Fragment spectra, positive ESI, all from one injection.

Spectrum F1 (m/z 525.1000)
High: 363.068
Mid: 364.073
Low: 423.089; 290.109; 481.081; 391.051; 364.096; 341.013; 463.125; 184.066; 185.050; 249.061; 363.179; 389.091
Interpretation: Ion formula probably C24H22NaO12+. Retention 2.4 min.

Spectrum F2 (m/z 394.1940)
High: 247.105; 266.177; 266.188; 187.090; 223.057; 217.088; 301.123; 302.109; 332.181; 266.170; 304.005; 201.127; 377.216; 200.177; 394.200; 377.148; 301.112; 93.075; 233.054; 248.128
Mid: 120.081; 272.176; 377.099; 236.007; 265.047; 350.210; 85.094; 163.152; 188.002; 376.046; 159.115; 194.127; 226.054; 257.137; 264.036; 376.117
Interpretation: Main product ions: 301.123 C21H17O2+, 223.057 C15H8FO+, 187.090 C13H12F+. Ion formula probably C23H25FN3O2+. Retention 3.4 min.

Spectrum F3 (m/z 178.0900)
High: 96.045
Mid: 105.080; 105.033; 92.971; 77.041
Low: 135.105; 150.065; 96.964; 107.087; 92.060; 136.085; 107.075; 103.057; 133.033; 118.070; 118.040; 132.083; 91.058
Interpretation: Ion formula probably C7H16NO2S+. This spectrum alone may not be enough to confirm it. Retention 3.5 min.
Possible structures for C7H15NO2S [M+H]+ (probability): 0.22 2-(dimethylamino)-4-methylsulfanylbutanoic acid, CSCCC(C(=O)O)N(C)C; 0.04 2-(ethylamino)-4-methylsulfanylbutanoic acid, CCNC(CCSC)C(=O)O; 0.74 something else

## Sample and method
Source given for the study: cover crops
Preparation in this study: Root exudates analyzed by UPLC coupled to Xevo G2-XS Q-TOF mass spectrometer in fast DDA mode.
Material: root exudate
Title: CoverCrop RootExudates LCMS/MS DDA
Repository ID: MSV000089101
